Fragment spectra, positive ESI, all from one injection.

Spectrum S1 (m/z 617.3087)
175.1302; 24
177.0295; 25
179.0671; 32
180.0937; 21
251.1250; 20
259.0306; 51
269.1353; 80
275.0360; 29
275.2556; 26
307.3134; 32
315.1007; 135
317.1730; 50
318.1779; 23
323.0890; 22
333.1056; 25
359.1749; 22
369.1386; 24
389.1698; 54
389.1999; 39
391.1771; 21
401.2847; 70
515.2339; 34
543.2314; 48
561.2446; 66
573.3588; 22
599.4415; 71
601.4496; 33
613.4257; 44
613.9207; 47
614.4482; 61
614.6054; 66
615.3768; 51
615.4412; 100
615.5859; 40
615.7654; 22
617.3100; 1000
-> Losses from the precursor: C4H8 to 561.2446. Observed at 7.5 min.

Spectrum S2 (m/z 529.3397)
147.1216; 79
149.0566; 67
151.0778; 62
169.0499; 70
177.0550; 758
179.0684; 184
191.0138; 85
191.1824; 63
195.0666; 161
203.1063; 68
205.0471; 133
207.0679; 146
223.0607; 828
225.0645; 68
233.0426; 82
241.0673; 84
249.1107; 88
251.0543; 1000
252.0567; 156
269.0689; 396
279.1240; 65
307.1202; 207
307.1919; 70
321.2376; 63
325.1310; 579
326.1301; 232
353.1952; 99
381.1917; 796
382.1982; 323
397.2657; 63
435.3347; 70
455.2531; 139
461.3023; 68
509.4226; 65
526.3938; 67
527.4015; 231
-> Ion formula probably C28H49O9+. Observed at 7.5 min.

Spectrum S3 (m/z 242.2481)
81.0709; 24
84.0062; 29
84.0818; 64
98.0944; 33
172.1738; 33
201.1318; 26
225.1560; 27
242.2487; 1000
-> Ion formula probably C15H32NO+. A better scan would help confirm this. Observed at 7.5 min.

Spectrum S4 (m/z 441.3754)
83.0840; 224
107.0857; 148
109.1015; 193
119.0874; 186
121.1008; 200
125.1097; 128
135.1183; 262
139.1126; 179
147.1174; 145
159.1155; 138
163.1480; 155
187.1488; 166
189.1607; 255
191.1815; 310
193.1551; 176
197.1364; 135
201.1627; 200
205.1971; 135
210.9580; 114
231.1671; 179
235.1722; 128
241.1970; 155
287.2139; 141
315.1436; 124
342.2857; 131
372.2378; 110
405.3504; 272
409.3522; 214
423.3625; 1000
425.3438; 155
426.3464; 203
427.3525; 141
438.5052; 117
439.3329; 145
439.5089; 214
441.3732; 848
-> Composition C30H49O2+; not identified further. A better scan would help confirm this. Observed at 7.5 min.

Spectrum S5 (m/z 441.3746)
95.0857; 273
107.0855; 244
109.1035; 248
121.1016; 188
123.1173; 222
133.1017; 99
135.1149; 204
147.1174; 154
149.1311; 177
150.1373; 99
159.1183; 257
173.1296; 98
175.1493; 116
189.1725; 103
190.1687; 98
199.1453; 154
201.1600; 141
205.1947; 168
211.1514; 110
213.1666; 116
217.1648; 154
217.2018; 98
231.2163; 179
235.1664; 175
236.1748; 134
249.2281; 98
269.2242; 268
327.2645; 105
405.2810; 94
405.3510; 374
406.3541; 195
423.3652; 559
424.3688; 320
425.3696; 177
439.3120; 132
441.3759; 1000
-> Losses from the precursor: H2O to 423.3652. Fragments with one fitting formula: 147.1174 C11H15+, 133.1017 C10H13+, 123.1173 C9H15+, 121.1016 C9H13+, 107.0855 C8H11+, 95.0857 C7H11+. Observed at 7.5 min.

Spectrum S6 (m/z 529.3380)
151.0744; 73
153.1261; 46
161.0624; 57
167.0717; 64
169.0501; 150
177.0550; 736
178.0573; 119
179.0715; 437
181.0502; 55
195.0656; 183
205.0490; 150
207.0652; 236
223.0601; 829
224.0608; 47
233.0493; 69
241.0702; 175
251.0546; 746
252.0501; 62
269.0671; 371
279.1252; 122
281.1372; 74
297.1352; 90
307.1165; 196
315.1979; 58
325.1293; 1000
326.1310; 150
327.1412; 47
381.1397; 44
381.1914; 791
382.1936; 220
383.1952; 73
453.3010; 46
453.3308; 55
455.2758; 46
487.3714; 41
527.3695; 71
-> Ion formula probably C28H49O9+. Confidence 0.68. Observed at 7.5 min.
Annotated peaks: 151.0744: C9H11O2+; 169.0501: C8H9O4+; 177.0550: C10H9O3+; 181.0502: C9H9O4+; 195.0656: C10H11O4+; 205.0490: C11H9O4+; 207.0652: C11H11O4+; 223.0601: C11H11O5+; 241.0702: C11H13O6+; 251.0546: C12H11O6+; 269.0671: C12H13O7+; 281.1372: C15H21O5+

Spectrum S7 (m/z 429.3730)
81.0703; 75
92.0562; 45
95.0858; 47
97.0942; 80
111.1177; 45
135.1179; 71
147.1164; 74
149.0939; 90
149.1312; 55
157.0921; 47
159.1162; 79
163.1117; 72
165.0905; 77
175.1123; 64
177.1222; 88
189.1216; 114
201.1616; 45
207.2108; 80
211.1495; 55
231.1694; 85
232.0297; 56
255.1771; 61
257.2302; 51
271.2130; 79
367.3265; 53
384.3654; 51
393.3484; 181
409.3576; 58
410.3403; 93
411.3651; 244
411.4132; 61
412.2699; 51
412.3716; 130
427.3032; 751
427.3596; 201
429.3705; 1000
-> Ion formula probably C29H49O2+. Observed at 7.4 min.

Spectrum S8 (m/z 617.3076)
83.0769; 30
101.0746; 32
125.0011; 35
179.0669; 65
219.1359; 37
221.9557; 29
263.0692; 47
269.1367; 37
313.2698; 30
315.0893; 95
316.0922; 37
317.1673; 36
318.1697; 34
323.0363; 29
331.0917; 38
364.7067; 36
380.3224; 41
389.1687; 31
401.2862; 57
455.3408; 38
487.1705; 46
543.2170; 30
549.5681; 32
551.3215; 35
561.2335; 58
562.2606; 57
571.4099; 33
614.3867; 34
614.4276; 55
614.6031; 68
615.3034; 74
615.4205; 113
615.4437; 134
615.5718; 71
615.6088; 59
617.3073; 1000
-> Ion formula probably C35H46NaO8+. Observed at 7.5 min.

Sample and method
Source: Homo sapiens
Acquired on: maXis
Study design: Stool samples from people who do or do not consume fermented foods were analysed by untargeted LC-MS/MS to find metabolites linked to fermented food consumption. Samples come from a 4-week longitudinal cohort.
Sample metadata: material: feces
Data set: Danone fermentation study
Accession: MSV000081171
